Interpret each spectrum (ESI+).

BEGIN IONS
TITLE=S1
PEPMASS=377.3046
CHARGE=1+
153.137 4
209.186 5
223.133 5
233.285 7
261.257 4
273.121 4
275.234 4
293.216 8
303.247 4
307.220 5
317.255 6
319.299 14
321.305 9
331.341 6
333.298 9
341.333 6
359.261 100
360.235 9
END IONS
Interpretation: Ion formula probably C24H41O3+. Much of the strong signal is not assigned to this ion. Observed at 36.8 min.

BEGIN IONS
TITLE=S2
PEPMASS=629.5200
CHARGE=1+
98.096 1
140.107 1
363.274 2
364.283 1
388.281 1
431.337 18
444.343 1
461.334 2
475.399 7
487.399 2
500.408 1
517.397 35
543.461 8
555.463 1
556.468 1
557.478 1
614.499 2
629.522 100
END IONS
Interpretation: Tentative formulas, best first: C34H69N4O6+ (100% of fragment height). Observed at 37.3 min.

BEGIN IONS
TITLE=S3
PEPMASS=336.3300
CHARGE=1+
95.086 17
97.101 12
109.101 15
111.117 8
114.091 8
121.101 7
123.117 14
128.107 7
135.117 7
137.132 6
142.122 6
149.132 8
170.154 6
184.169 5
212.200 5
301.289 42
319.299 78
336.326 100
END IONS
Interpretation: Small ions: 123.117 C9H15+, 111.117 C8H15+, 109.101 C8H13+, 97.101 C7H13+, 95.086 C7H11+. Observed at 35.1 min.

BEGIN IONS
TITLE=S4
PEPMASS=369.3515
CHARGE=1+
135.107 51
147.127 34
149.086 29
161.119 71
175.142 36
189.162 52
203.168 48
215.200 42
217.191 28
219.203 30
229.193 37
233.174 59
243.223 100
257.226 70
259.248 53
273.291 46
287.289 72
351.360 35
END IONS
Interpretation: Composition C27H45+; not identified further. A better scan would help confirm this. Much of the strong signal is not assigned to this ion. Observed at 37.8 min.

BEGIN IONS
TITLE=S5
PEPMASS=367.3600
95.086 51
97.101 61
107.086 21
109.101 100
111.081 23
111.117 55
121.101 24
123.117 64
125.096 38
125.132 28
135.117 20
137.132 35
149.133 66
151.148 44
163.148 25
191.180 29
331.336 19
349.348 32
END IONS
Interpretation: Precursor loses H2O to 349.348. Small ions: 149.133 C11H17+, 123.117 C9H15+, 111.117 C8H15+, 109.101 C8H13+, 97.101 C7H13+. Observed at 38.8 min.

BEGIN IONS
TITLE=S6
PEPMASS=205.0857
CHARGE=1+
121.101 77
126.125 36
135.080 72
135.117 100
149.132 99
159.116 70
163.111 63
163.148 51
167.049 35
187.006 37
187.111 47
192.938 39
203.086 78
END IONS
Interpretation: Ion formula probably C12H13O3+. The call may need more than this one scan. Observed at 38.3 min.

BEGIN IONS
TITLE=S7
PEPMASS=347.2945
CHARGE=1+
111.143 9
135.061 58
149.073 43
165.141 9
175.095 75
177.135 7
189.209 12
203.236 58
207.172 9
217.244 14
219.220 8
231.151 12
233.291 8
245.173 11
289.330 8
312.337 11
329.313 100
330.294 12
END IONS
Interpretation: Composition C23H39O2+; not identified further. A better scan would help confirm this. Much of the strong signal is not assigned to this ion. Observed at 37.7 min.

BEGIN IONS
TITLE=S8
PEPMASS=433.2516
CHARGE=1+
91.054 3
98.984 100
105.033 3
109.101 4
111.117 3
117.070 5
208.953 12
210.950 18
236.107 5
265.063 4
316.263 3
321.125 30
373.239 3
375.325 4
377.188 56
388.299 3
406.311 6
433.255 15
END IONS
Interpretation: Precursor loses C4H8 to 377.188. Small ions: 117.070 C9H9+. Observed at 34.8 min.

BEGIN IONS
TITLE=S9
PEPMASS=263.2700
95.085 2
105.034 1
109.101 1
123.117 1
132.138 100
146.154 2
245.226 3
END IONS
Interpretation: Ion formula probably C14H35N2O2+. A better scan would help confirm this. Observed at 35.6 min.

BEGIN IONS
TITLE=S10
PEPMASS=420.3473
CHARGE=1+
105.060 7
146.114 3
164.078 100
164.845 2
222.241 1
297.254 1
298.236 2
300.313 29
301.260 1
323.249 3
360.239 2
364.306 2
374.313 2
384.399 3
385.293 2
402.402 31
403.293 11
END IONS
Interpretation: Composition C26H46NO3+; not identified further. A better scan would help confirm this. Much of the strong signal is not assigned to this ion. Observed at 34.1 min.

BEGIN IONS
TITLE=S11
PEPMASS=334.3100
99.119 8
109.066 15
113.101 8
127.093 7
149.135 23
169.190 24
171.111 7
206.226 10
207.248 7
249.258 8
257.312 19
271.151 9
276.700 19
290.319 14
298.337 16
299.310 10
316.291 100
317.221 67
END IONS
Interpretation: Ion formula probably C22H40NO+. Observed at 38.3 min.

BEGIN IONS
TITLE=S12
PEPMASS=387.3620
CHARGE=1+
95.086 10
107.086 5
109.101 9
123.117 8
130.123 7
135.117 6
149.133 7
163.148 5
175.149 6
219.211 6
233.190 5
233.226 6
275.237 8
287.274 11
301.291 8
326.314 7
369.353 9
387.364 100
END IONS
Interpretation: C27H47O+; most likely C27H46O as [M+H]+. No structure assigned. Observed at 38.8 min.
Chance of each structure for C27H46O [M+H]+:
CC(C)CCCC(C)C1CCC2C3CCC4CC(O)CCC4(C)C3=CCC12C 0.11
not listed 0.89

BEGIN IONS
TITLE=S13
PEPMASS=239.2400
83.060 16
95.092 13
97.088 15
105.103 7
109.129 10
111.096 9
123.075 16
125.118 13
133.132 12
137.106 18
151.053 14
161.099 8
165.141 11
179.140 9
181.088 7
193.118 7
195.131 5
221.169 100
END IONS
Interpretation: Unassigned. Observed at 36.7 min.

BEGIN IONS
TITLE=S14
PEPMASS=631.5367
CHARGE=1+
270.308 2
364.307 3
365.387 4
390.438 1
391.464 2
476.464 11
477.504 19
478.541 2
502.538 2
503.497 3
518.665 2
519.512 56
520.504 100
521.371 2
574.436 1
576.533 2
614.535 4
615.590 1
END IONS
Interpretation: Likely inorganic or metal-containing ion. Observed at 35.1 min.

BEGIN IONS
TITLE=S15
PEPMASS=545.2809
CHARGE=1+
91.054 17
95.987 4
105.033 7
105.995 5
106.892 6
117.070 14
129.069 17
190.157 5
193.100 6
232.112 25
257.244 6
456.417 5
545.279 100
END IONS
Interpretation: Small ions: 129.069 C10H9+, 117.070 C9H9+, 91.054 C7H7+. Commonly read as 91.054 (benzyl or tropylium), though other structures fit. Observed at 33.3 min.

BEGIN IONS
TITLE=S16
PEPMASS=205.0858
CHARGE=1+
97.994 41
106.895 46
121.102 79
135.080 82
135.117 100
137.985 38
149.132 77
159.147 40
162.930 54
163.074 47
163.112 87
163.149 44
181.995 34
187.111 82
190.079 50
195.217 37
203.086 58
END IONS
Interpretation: Ion formula probably C12H13O3+. The call may need more than this one scan. Observed at 36.0 min.

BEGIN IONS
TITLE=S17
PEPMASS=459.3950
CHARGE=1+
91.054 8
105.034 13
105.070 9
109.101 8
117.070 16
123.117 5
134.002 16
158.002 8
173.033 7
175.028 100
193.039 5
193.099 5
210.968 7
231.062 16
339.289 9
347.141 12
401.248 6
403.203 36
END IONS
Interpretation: Small ions: 123.117 C9H15+, 117.070 C9H9+, 109.101 C8H13+, 105.070 C8H9+, 91.054 C7H7+. Observed at 34.2 min.

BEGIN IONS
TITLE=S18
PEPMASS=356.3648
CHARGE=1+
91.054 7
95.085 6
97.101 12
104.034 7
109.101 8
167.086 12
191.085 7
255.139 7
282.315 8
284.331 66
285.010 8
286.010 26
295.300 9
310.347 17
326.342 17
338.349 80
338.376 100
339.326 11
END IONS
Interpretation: Small ions: 109.101 C8H13+, 104.034 C3H6NO3+, 97.101 C7H13+, 95.085 C7H11+, 91.054 C7H7+. Observed at 38.4 min.

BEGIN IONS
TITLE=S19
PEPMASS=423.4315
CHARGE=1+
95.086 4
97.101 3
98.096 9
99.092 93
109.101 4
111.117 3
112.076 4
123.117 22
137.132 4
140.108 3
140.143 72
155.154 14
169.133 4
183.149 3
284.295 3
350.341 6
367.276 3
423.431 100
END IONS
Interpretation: Tentatively N-(2,2,6,6-tetramethylpiperidin-4-yl)octadecanamide, CCCCCCCCCCCCCCCCCC(=O)NC1CC(C)(C)NC(C)(C)C1 or a related isomer (C27H54N2O, [M+H]+). Observed at 39.1 min.
Chance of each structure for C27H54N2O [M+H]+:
N-(2,2,6,6-tetramethylpiperidin-4-yl)octadecanamide, CCCCCCCCCCCCCCCCCC(=O)NC1CC(C)(C)NC(C)(C)C1 0.65
not listed 0.35

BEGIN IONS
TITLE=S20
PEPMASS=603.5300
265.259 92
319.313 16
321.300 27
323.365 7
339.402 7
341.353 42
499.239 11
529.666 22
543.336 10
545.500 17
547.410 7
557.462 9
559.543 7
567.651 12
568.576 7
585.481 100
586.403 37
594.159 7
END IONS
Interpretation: Composition C39H71O4+; not identified further. A better scan would help confirm this. Observed at 34.0 min.

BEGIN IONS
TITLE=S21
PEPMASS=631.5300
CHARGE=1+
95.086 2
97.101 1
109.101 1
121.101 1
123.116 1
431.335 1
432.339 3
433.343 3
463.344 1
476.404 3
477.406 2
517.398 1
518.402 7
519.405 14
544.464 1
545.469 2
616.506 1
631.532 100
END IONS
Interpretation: Small ions: 123.116 C9H15+, 121.101 C9H13+, 109.101 C8H13+, 97.101 C7H13+, 95.086 C7H11+. Observed at 38.4 min.

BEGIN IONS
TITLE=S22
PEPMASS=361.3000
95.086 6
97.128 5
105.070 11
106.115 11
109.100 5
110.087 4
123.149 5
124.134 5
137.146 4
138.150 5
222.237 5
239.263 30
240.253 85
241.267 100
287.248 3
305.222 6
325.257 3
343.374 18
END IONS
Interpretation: Small ions: 105.070 C8H9+, 95.086 C7H11+. Observed at 38.8 min.

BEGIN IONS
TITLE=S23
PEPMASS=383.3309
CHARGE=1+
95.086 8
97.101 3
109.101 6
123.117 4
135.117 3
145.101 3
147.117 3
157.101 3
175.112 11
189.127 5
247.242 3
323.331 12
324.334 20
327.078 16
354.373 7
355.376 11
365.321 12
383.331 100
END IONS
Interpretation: Peaks explained: 365.321 C27H41+, 175.112 C12H15O+, 95.086 C7H11+. Ion formula probably C27H43O+. Observed at 37.7 min.
Chance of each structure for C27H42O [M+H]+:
Cholest-4,6-Dien-3-One, CC(C)CCCC(C)C1CCC2C3C=CC4=CC(=O)CCC4(C)C3CCC12C 0.30
CC(C)CCCC(C)C1CCC2C3=CC(=O)C45CC4CCC5(C)C3CCC21C 0.05
not listed 0.65

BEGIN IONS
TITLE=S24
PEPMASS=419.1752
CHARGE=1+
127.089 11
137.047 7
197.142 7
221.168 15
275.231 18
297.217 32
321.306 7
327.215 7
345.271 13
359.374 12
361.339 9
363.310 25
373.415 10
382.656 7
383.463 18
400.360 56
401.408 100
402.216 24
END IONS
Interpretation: Ion formula probably C28H23N2O2+. A better scan would help confirm this. Observed at 37.0 min.

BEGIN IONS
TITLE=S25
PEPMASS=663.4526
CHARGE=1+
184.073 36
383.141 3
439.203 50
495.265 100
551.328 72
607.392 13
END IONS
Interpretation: Tentative formulas, best first: C42H64O4P+ (100% of fragment height). Precursor loses C4H8 to 607.392. Observed at 37.4 min.

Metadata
Species: Homo sapiens
MS platform: LTQ Orbitrap Velos
Study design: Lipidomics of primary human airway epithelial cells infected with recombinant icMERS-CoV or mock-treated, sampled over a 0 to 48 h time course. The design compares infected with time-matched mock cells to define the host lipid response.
This injection: extract: MPLEx chloroform/methanol, lipid phase; material: primary human airway epithelial cells; treatment: icMERS-CoV infection; method: lipidomics, positive mode, LC-MS/MS, LTQ Orbitrap Velos; time: 12 h
Study: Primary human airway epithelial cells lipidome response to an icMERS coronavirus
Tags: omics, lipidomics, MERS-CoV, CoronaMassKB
